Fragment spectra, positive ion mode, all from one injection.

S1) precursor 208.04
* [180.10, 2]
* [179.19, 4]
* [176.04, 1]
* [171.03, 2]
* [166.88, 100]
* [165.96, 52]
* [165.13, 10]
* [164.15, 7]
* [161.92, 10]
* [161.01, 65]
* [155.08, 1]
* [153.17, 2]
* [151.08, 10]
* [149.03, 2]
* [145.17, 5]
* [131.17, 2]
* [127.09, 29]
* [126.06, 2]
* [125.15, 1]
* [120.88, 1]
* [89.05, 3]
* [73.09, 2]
Reads as inorganic or metal-containing ion. A better scan would help confirm this. Elutes at 12.8 min.

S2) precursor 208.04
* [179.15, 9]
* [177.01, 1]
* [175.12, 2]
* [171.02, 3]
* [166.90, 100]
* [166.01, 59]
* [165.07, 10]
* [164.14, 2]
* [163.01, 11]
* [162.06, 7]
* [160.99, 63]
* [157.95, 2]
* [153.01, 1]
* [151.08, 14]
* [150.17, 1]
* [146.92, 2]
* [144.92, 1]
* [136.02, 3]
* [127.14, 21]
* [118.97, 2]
Reads as inorganic or metal-containing ion. A better scan would help confirm this. Elutes at 12.8 min.

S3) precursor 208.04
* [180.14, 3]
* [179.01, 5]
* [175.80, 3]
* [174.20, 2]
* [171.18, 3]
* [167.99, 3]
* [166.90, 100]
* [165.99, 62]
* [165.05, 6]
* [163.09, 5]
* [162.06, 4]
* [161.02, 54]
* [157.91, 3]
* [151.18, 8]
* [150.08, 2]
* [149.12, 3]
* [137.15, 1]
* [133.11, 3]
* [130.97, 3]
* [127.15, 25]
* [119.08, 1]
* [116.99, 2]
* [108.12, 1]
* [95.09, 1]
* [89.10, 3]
Reads as inorganic or metal-containing ion. A better scan would help confirm this. Elutes at 12.9 min.

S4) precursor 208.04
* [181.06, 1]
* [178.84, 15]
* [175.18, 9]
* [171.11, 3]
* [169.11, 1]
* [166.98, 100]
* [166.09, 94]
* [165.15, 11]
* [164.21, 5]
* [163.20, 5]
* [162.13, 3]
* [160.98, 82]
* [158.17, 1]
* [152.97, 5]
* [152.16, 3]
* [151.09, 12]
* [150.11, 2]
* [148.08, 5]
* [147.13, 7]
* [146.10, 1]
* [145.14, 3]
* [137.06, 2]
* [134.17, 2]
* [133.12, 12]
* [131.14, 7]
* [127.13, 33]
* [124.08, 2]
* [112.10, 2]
Reads as inorganic or metal-containing ion. A better scan would help confirm this. Elutes at 12.8 min.

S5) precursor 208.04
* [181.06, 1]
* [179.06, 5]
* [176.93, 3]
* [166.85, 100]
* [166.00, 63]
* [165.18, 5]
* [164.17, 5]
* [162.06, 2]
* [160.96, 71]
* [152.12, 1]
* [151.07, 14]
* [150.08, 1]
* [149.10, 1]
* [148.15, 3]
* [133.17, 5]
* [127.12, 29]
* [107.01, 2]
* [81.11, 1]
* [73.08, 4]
Reads as inorganic or metal-containing ion. Elutes at 13.0 min.

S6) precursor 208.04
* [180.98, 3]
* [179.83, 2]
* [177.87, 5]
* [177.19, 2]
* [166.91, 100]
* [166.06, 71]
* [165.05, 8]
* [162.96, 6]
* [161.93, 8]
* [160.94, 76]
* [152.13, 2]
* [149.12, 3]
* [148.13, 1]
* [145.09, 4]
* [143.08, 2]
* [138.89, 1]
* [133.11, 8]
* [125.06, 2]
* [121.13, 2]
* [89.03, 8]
Reads as inorganic or metal-containing ion. A better scan would help confirm this. Elutes at 12.8 min.

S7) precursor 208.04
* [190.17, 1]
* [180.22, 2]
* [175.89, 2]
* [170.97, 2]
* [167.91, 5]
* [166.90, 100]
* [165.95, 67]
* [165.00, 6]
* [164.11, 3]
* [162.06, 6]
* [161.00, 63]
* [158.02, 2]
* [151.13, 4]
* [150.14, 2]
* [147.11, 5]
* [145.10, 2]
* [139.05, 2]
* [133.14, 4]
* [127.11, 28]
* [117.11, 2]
Reads as inorganic or metal-containing ion. A better scan would help confirm this. Elutes at 13.0 min.

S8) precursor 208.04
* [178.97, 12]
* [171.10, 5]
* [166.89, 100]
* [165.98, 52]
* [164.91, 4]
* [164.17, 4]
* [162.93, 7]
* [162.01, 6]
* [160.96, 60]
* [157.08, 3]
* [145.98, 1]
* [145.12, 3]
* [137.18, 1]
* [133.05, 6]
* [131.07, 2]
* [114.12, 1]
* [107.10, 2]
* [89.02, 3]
Reads as inorganic or metal-containing ion. A better scan would help confirm this. Elutes at 12.8 min.

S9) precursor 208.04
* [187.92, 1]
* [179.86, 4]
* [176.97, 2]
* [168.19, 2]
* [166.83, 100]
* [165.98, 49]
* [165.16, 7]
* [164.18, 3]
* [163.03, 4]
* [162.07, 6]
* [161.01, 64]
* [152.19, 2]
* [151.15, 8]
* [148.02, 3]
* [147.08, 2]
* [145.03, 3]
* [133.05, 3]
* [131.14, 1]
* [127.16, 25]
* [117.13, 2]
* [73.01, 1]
Reads as inorganic or metal-containing ion. A better scan would help confirm this. Elutes at 12.9 min.

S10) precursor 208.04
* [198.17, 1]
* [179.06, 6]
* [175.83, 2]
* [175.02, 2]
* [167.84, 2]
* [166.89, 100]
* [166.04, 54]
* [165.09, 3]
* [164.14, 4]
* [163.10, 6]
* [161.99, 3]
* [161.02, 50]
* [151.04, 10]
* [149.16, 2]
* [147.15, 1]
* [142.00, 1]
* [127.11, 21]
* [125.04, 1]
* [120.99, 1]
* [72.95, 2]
Reads as inorganic or metal-containing ion. A better scan would help confirm this. Elutes at 13.0 min.

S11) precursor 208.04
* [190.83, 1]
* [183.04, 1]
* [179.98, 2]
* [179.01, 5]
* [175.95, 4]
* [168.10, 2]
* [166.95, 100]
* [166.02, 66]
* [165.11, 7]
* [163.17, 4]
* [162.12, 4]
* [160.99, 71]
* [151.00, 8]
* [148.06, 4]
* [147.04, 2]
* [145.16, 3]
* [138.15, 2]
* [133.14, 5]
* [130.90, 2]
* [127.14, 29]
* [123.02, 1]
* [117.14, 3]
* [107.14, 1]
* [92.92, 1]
Reads as inorganic or metal-containing ion. A better scan would help confirm this. Elutes at 12.9 min.

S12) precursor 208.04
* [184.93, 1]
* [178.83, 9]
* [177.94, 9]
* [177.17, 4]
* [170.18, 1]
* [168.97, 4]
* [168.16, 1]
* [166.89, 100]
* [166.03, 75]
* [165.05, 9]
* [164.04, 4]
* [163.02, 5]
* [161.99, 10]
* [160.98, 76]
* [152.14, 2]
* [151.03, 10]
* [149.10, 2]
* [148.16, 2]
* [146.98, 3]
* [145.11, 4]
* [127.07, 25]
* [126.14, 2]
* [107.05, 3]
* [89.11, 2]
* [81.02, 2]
Reads as inorganic or metal-containing ion. A better scan would help confirm this. Elutes at 12.9 min.

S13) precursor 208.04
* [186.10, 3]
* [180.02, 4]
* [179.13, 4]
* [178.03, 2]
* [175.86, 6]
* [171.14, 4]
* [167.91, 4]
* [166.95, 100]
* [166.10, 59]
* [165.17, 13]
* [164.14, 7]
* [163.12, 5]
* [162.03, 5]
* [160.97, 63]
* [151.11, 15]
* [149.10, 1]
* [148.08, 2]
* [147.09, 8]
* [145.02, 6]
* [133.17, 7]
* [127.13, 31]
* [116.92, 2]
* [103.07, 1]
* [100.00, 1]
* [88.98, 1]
Reads as inorganic or metal-containing ion. A better scan would help confirm this. Elutes at 12.8 min.

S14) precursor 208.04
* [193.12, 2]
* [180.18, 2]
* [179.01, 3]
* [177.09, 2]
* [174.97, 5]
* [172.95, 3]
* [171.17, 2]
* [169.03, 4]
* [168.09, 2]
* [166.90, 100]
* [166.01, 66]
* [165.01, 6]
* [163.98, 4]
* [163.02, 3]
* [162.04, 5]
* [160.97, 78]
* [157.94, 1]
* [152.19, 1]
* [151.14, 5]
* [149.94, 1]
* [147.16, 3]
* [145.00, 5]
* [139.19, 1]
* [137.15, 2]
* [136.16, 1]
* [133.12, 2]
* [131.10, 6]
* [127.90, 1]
Reads as inorganic or metal-containing ion. A better scan would help confirm this. Elutes at 12.9 min.

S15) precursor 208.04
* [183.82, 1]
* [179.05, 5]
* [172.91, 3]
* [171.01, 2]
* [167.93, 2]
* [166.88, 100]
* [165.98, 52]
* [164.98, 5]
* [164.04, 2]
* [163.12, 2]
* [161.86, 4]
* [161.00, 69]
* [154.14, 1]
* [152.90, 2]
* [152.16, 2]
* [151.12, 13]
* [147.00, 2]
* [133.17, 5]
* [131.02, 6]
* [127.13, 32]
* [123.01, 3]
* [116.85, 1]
Reads as inorganic or metal-containing ion. A better scan would help confirm this. Elutes at 13.0 min.

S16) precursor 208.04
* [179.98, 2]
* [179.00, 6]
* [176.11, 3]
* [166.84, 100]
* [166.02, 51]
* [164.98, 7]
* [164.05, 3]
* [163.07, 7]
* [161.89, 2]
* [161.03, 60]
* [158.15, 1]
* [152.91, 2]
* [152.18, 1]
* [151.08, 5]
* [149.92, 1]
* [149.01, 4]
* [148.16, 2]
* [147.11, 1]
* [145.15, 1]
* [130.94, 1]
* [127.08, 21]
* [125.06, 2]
Reads as inorganic or metal-containing ion. A better scan would help confirm this. Elutes at 13.0 min.

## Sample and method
Organism: Thalassiosira pseudonana
MS platform: Thermo Scientific LTQ FT Ultra
Study design: The study characterizes dissolved organic matter produced by the diatom Thalassiosira pseudonana using untargeted metabolomics. It profiles both intracellular (endo) and extracellular (exo) metabolites.
Run details: extract: 90:10 water:acetonitrile; method: reverse phase LC, LTQ FT Ultra, ESI positive
Title: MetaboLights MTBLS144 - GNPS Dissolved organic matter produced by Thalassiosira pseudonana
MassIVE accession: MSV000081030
